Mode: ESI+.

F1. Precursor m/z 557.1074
mz 214.9041 intens 0.031
mz 214.9299 intens 0.065
mz 403.0807 intens 0.702 C23H15O7+
mz 405.0967 intens 0.469 C23H17O7+
mz 431.0755 intens 1.000 C24H15O8+
Result: [M+H]+ of C30H20O11, probably Fukugetin, O=C1c2c(O)cc(O)cc2OC(c2ccc(O)cc2)C1c1c(O)cc(O)c2c(=O)cc(-c3ccc(O)c(O)c3)oc12. Likely class: Flavonoids. Confidence 0.87.
Candidates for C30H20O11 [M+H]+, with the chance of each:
0.87 Fukugetin, O=C1c2c(O)cc(O)cc2OC(c2ccc(O)cc2)C1c1c(O)cc(O)c2c(=O)cc(-c3ccc(O)c(O)c3)oc12
0.04 3'-Hydroxy-Volkensiflavon, O=C1c2c(O)cc(O)cc2OC(c2ccc(O)c(O)c2)C1c1c(O)cc(O)c2c(=O)cc(-c3ccc(O)cc3)oc12
0.09 not listed

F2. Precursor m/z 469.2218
mz 55.0545 intens 0.604 C4H7+
mz 83.0491 intens 1.000 C5H7O+
Result: Ion formula probably C27H33O7+. Confidence 0.54.

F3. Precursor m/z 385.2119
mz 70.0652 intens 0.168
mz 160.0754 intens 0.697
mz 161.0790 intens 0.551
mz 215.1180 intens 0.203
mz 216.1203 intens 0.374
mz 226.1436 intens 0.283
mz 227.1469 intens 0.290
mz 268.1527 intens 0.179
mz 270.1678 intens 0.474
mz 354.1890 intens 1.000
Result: The ion is C22H29N2O4+.

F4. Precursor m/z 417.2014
mz 67.0543 intens 0.377 C5H7+
mz 69.0700 intens 0.192 C5H9+
mz 79.0542 intens 0.584 C6H7+
mz 81.0699 intens 1.000 C6H9+
mz 84.0444 intens 0.325 C4H6NO+
mz 91.0542 intens 0.234 C7H7+
mz 93.0699 intens 0.720 C7H9+
mz 107.0855 intens 0.544 C8H11+
mz 130.0497 intens 0.212 C5H8NO3+
mz 149.1323 intens 0.291 C11H17+
Result: Tentatively CC1C=CC2CCCCC2C1c1cc(NC(CCC(N)=O)C(=O)O)c(C=O)c(=O)o1 (C22H28N2O6, [M+H]+). Confidence 0.56.
Candidates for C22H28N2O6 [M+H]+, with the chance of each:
0.56 CC1C=CC2CCCCC2C1c1cc(NC(CCC(N)=O)C(=O)O)c(C=O)c(=O)o1
0.44 not listed

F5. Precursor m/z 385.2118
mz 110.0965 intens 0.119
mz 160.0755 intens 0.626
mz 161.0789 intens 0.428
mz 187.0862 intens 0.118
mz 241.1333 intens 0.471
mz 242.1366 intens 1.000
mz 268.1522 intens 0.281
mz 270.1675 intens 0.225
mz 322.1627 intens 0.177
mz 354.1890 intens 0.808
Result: The ion is C22H29N2O4+.

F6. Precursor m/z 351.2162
mz 67.0543 intens 0.333 C5H7+
mz 95.0492 intens 1.000 C6H7O+
mz 97.0649 intens 0.054 C6H9O+
mz 109.0650 intens 0.033
mz 109.1012 intens 0.047 C8H13+
mz 141.0909 intens 0.208 C8H13O2+
Result: C20H31O5+; most likely C20H30O5 as [M+H]+. No structure assigned. Confidence 0.82.
Candidates, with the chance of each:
0.10 CC=CC=CC(=O)OC1(C)C(=O)OC(C(C)CC(C)=CC)C(C)C1O as [M+H]+
0.05 Streptenol H, CC=CC=CC(=O)CC(O)CCOC(CCO)CC(=O)C=CC=CC as [M+H]+
0.04 CC=CC=CC(=O)OC1C(C)C(C(C)CC(C)=CC)OC(=O)C1(C)O as [M+H]+
0.03 Desacetylcolforsin, C=CC1(C)CC(=O)C2(O)C(C)(O1)C(O)C(O)C1C(C)(C)CCC(O)C12C as [M+H-H2O]+
0.78 not listed

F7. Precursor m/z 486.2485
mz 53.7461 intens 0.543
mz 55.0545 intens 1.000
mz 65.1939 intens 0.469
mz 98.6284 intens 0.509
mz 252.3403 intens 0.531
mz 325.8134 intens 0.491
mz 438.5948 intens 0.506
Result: Ion formula probably C27H36NO7+. Another ion of the same compound would help confirm this. Much of the strong signal is not assigned to this ion.

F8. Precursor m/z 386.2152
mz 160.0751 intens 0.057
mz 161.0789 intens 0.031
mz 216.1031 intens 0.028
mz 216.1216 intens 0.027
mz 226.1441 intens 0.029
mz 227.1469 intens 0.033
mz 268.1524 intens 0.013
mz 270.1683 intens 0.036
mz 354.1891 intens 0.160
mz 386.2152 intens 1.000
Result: The ion is C22H29N2O4+. The selected precursor is its M+1 isotope peak.

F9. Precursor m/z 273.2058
mz 55.0545 intens 0.512 C4H7+
mz 57.0702 intens 0.402 C4H9+
mz 67.0544 intens 0.808 C5H7+
mz 69.0700 intens 0.510 C5H9+
mz 81.0699 intens 1.000 C6H9+
mz 83.0856 intens 0.433 C6H11+
mz 93.0699 intens 0.451 C7H9+
mz 95.0856 intens 0.985 C7H11+
mz 107.0855 intens 0.385 C8H11+
mz 109.1012 intens 0.529 C8H13+
Result: C15H29O4+; most likely C15H28O4 as [M+H]+. No structure assigned. Confidence 0.86.

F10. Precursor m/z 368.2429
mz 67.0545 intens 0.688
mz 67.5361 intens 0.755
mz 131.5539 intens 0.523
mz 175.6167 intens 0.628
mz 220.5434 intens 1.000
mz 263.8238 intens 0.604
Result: The ion is C20H34NO5+. Another ion of the same compound would help confirm this. Much of the strong signal is not assigned to this ion.
